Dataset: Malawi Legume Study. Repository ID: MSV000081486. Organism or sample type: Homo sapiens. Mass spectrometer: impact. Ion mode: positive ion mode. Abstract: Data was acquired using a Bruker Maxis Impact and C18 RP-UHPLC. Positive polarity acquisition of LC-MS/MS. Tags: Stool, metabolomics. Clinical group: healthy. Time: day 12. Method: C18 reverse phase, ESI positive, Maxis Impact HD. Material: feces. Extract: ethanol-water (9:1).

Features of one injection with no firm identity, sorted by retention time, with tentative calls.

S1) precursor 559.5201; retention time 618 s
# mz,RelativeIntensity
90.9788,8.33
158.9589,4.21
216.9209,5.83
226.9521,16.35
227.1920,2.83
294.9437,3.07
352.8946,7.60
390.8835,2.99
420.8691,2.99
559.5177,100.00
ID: Tentative composition C34H68N2NaO2+. Another ion of the same compound would help confirm this.

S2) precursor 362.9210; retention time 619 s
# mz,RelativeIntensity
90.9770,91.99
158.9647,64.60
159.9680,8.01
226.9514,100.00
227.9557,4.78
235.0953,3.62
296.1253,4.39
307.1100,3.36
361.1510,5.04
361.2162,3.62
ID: Reads as inorganic or metal-containing ion.

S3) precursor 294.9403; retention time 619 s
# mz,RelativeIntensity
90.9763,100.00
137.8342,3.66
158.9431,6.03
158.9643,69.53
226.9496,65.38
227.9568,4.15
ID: Probably not a sample metabolite as such: salt cluster ion, C4O4F6Na3+.

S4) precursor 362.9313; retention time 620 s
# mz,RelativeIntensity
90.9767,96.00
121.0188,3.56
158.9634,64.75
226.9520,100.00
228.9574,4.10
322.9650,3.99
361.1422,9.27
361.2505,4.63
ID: Probably not a sample metabolite as such: salt cluster ion, C2H9O10SNa6+.

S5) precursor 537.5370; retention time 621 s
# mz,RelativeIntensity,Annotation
200.9500,17.14,
281.2964,20.14,C18H37N2+
282.2471,9.36,
282.2818,100.00,C18H36NO+
283.2823,44.53,
299.3049,43.99,C18H39N2O+
336.9290,10.42,
362.9373,8.65,
535.3531,7.24,
537.5347,83.54,C34H69N2O2+ (precursor)
ID: Tentative composition C34H69N2O2+.
Structure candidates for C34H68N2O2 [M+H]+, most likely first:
  0.21 N-[2-(hexadecanoylamino)ethyl]hexadecanamide, CCCCCCCCCCCCCCCC(=O)NCCNC(=O)CCCCCCCCCCCCCCC
  0.79 other

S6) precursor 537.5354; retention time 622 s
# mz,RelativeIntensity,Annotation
281.2983,18.33,C18H37N2+
282.2805,93.85,C18H36NO+
283.2835,17.57,
284.2826,4.70,
299.3064,24.76,C18H39N2O+
300.3075,9.41,
304.9793,5.37,
336.9206,5.37,
386.9452,4.03,
537.5384,100.00,C34H69N2O2+ (precursor)
ID: Tentative composition C34H69N2O2+. This scan alone may not settle the call.
Structure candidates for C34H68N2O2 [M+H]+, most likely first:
  0.22 N-[2-(hexadecanoylamino)ethyl]hexadecanamide, CCCCCCCCCCCCCCCC(=O)NCCNC(=O)CCCCCCCCCCCCCCC
  0.04 2-hexyl-N-[2-(2-hexyldecanoylamino)ethyl]decanamide, CCCCCCCCC(CCCCCC)C(=O)NCCNC(=O)C(CCCCCC)CCCCCCCC
  0.74 other

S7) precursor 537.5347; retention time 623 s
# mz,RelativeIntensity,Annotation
158.9603,3.16,
281.2972,24.55,C18H37N2+
282.2800,100.00,C18H36NO+
283.2818,17.10,
299.3066,20.21,C18H39N2O+
300.3072,5.21,
336.9300,3.20,
537.5374,67.53,C34H69N2O2+ (precursor)
ID: [M+H]+ of C34H68N2O2; a weak lead is N-[2-(hexadecanoylamino)ethyl]hexadecanamide, CCCCCCCCCCCCCCCC(=O)NCCNC(=O)CCCCCCCCCCCCCCC or something close to it.
Structure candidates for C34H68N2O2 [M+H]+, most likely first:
  0.66 N-[2-(hexadecanoylamino)ethyl]hexadecanamide, CCCCCCCCCCCCCCCC(=O)NCCNC(=O)CCCCCCCCCCCCCCC
  0.34 other

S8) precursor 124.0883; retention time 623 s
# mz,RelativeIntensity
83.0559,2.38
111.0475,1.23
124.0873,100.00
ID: Tentative composition C6H10N3+. This scan alone may not settle the call.

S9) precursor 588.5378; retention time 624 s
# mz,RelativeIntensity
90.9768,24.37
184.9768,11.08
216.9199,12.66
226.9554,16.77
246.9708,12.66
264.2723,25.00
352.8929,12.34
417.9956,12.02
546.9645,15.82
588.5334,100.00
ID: Tentative composition C38H70NO3+. This scan alone may not settle the call.

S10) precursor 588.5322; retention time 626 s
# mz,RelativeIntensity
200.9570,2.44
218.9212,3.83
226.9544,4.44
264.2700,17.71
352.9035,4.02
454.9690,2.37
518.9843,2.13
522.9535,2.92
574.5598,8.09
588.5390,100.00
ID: Tentative composition C38H70NO3+. This scan alone may not settle the call.

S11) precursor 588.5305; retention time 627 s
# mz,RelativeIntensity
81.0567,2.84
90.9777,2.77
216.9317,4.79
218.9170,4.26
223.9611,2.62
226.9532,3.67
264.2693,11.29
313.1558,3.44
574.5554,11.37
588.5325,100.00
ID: Tentative composition C38H70NO3+. This scan alone may not settle the call.

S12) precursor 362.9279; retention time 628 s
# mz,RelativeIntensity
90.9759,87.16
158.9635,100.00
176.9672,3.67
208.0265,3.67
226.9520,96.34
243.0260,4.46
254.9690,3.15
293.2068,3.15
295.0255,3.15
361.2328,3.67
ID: Reads as inorganic or metal-containing ion.
